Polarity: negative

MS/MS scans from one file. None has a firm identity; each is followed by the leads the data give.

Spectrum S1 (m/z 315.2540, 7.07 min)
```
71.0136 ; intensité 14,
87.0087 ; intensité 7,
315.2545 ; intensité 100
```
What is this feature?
Composition C18H35O4-; not identified further. May be an in-source fragment.
Annotated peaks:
71.0136 = C3H3O2-
87.0087 = C3H3O3-
315.2545 = C18H35O4- (precursor)

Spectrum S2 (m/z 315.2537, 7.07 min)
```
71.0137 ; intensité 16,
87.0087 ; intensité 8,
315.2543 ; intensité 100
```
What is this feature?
Composition C18H35O4-; not identified further. May be an in-source fragment.
Annotated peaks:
71.0137 = C3H3O2-
87.0087 = C3H3O3-
315.2543 = C18H35O4- (precursor)

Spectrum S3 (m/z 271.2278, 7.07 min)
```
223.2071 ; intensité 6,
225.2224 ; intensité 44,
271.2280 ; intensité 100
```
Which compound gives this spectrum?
Composition C16H31O3-; not identified further. Likely class: Fatty Acyls.
Annotated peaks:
223.2071 = C15H27O- loss of CH4O2
225.2224 = C15H29O- loss of CH2O2
271.2280 = C16H31O3- (precursor)

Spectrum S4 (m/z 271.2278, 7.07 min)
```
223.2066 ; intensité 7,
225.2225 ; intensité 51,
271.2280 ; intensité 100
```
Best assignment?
Composition C16H31O3-; not identified further. Likely class: Fatty Acyls.
Annotated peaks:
223.2066 = C15H27O- loss of CH4O2
225.2225 = C15H29O- loss of CH2O2
271.2280 = C16H31O3- (precursor)

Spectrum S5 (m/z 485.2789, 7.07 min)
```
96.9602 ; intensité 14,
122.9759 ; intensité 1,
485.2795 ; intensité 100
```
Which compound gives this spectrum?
Tentatively C12-alkyl-5-ethoxy-sulfate, CCCCCCCCCCCCOCCOCCOCCOCCOCCOS(=O)(=O)O or a related isomer (C22H46O9S, [M-H]-). Likely class: Organic sulfuric acids and derivatives.
Annotated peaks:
96.9602 = HO4S-
122.9759 = C2H3O4S-
485.2795 = C22H45O9S- (precursor)
Structure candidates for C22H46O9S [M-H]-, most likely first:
C12-alkyl-5-ethoxy-sulfate, CCCCCCCCCCCCOCCOCCOCCOCCOCCOS(=O)(=O)O, p=51%
something else, p=49%

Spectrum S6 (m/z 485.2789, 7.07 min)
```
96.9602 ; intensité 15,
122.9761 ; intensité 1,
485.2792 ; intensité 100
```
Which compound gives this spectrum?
Tentatively C12-alkyl-5-ethoxy-sulfate, CCCCCCCCCCCCOCCOCCOCCOCCOCCOS(=O)(=O)O or a related isomer (C22H46O9S, [M-H]-). Likely class: Organic sulfuric acids and derivatives.
Annotated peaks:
96.9602 = HO4S-
122.9761 = C2H3O4S-
485.2792 = C22H45O9S- (precursor)
Structure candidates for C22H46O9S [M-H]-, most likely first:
C12-alkyl-5-ethoxy-sulfate, CCCCCCCCCCCCOCCOCCOCCOCCOCCOS(=O)(=O)O, p=51%
something else, p=49%

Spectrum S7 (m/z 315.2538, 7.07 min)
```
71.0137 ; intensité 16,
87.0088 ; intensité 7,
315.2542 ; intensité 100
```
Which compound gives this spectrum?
Composition C18H35O4-; not identified further. May be an in-source fragment.
Annotated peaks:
71.0137 = C3H3O2-
87.0088 = C3H3O3-
315.2542 = C18H35O4- (precursor)

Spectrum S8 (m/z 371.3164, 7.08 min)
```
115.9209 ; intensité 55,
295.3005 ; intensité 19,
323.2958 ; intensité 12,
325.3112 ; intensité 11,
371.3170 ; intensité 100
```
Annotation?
Composition C22H43O4-; not identified further.

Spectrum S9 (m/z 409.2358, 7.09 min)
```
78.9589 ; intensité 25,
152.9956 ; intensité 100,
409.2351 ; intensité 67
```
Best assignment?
Probably LPA 16:0, C19H39O7P, as [M-H]-.
Annotated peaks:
78.9589 = O3P-
152.9956 = C3H6O5P-
409.2351 = C19H38O7P- (precursor)

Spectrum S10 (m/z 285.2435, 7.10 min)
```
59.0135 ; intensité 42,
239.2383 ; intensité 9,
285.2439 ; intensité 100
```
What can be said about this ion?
Composition C17H33O3-; not identified further. Likely class: Fatty Acyls.
Annotated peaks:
59.0135 = C2H3O2-
239.2383 = C16H31O- loss of CH2O2
285.2439 = C17H33O3- (precursor)

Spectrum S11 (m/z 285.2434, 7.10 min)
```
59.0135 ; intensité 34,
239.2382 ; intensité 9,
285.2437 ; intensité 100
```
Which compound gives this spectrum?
Composition C17H33O3-; not identified further. Likely class: Fatty Acyls.
Annotated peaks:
59.0135 = C2H3O2-
239.2382 = C16H31O- loss of CH2O2
285.2437 = C17H33O3- (precursor)

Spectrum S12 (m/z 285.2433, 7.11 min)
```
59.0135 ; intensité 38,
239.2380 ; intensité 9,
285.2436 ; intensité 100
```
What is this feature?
Composition C17H33O3-; not identified further. Likely class: Fatty Acyls.
Annotated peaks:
59.0135 = C2H3O2-
239.2380 = C16H31O- loss of CH2O2
285.2436 = C17H33O3- (precursor)

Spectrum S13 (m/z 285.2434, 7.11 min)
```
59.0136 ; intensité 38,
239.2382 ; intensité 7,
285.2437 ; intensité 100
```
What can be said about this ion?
Composition C17H33O3-; not identified further. Likely class: Fatty Acyls.
Annotated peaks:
59.0136 = C2H3O2-
239.2382 = C16H31O- loss of CH2O2
285.2437 = C17H33O3- (precursor)

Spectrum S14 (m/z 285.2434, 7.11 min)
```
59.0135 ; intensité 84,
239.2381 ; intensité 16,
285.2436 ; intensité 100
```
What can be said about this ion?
Composition C17H33O3-; not identified further. Likely class: Fatty Acyls.
Annotated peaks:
59.0135 = C2H3O2-
239.2381 = C16H31O- loss of CH2O2
285.2436 = C17H33O3- (precursor)

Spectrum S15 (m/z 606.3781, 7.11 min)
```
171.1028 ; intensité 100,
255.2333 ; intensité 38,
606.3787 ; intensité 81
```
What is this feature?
Tentatively the lipid PE 25:1;O (C30H58NO9P, [M-H]-).
Annotated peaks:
171.1028 = C9H15O3-
255.2333 = C16H31O2-
606.3787 = C30H57NO9P- (precursor)

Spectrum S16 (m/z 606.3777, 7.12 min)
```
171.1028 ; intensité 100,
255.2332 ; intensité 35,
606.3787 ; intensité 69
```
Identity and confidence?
Tentatively the lipid PE 25:1;O (C30H58NO9P, [M-H]-).
Annotated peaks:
171.1028 = C9H15O3-
255.2332 = C16H31O2-
606.3787 = C30H57NO9P- (precursor)

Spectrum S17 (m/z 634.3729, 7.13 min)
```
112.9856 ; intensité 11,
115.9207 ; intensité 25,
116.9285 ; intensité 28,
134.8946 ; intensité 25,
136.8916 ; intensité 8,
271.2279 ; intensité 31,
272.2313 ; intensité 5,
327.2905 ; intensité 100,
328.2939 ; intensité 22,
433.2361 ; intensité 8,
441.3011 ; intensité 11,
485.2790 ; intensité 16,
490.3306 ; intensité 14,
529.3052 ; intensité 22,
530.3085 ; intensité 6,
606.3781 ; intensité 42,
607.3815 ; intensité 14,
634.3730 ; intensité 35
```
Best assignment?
Tentatively the lipid PE 26:2;O2 (C31H58NO10P, [M-H]-). A better scan would help confirm this.
Annotated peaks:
271.2279 = C16H31O3-
327.2905 = C20H39O3-
433.2361 = C21H38O7P-
441.3011 = C28H41O4-
485.2790 = C28H39NO6-•
490.3306 = C25H49NO6P-
606.3781 = C30H57NO9P- loss of CO
634.3730 = C31H57NO10P- (precursor)

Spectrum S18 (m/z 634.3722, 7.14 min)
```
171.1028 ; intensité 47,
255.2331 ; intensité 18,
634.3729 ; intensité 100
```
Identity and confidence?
Likely formula C31H58NO10P ([M-H]-, ion C31H57NO10P-). Likely class: Glycerophospholipids.
Annotated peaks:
171.1028 = C9H15O3-
255.2331 = C16H31O2-
634.3729 = C31H57NO10P- (precursor)
Structure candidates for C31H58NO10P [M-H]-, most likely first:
CCCCCCCCCCCCCCCC(=O)OCC(COP(=O)(O)OCCNC=O)OC(=O)CCCCCCCC=O (in silico), p=10%
something else, p=90%

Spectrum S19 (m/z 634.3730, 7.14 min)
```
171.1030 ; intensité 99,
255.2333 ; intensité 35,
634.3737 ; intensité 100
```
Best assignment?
Likely formula C31H58NO10P ([M-H]-, ion C31H57NO10P-). Likely class: Glycerophospholipids.
Annotated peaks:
171.1030 = C9H15O3-
255.2333 = C16H31O2-
634.3737 = C31H57NO10P- (precursor)
Structure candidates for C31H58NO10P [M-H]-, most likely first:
CCCCCCCCCCCCCCCC(=O)OCC(COP(=O)(O)OCCNC=O)OC(=O)CCCCCCCC=O (in silico), p=10%
something else, p=90%

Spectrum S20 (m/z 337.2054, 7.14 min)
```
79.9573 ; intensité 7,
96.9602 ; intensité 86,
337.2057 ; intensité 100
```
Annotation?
Likely formula C16H34O5S ([M-H]-, ion C16H33O5S-). Likely class: Organic sulfuric acids and derivatives.
Annotated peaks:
96.9602 = HO4S-
337.2057 = C16H33O5S- (precursor)
Structure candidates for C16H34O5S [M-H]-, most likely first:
16-hydroxyhexadecyl hydrogen sulfate, O=S(=O)(O)OCCCCCCCCCCCCCCCCO, p=16%
2-tetradecoxyethyl hydrogen sulfate, CCCCCCCCCCCCCCOCCOS(=O)(=O)O, p=4%
CCCCCCCCCCCCCCC(O)COS(=O)(=O)O (in silico), p=4%
something else, p=76%

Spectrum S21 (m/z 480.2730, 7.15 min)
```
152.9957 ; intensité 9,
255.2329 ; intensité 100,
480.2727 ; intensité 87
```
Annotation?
Likely formula C22H44NO8P ([M-H]-, ion C22H43NO8P-). Likely class: Glycerophospholipids.
Annotated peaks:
152.9957 = C3H6O5P-
255.2329 = C16H31O2-
480.2727 = C22H43NO8P- (precursor)
Structure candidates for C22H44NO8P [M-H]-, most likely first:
CCCCCCCCCCCCCCCC(=O)OCC(O)COP(=O)(O)OCCNC=O (in silico), p=10%
CCCCCCCCCCCCCCCC(=O)OCC(COP(=O)(O)OCCN)OC=O (in silico), p=7%
something else, p=83%

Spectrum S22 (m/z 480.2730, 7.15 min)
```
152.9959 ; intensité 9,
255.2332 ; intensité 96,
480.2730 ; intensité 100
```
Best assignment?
Likely formula C22H44NO8P ([M-H]-, ion C22H43NO8P-). Likely class: Glycerophospholipids.
Annotated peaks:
152.9959 = C3H6O5P-
255.2332 = C16H31O2-
480.2730 = C22H43NO8P- (precursor)
Structure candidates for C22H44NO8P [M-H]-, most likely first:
CCCCCCCCCCCCCCCC(=O)OCC(O)COP(=O)(O)OCCNC=O (in silico), p=10%
CCCCCCCCCCCCCCCC(=O)OCC(COP(=O)(O)OCCN)OC=O (in silico), p=7%
something else, p=83%

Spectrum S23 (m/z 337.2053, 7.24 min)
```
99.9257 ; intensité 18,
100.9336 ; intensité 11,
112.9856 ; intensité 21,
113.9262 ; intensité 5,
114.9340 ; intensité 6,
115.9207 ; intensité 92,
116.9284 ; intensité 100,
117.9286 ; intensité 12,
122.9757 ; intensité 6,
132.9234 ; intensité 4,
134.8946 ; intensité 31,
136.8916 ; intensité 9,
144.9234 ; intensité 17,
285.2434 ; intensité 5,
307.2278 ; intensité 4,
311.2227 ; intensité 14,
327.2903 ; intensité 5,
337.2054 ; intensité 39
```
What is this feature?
Ion formula probably C16H33O5S-. A better scan would help confirm this. Some main peaks are unassigned, so the spectrum may be mixed.

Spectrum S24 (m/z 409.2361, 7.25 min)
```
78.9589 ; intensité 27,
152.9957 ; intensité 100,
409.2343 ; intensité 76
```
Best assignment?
Probably LPA 16:0, C19H39O7P, as [M-H]-.
Annotated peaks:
78.9589 = O3P-
152.9957 = C3H6O5P-
409.2343 = C19H38O7P- (precursor)

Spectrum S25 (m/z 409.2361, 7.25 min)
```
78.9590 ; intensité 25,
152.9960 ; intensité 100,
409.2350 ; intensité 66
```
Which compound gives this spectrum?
Probably LPA 16:0, C19H39O7P, as [M-H]-.
Annotated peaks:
78.9590 = O3P-
152.9960 = C3H6O5P-
409.2350 = C19H38O7P- (precursor)
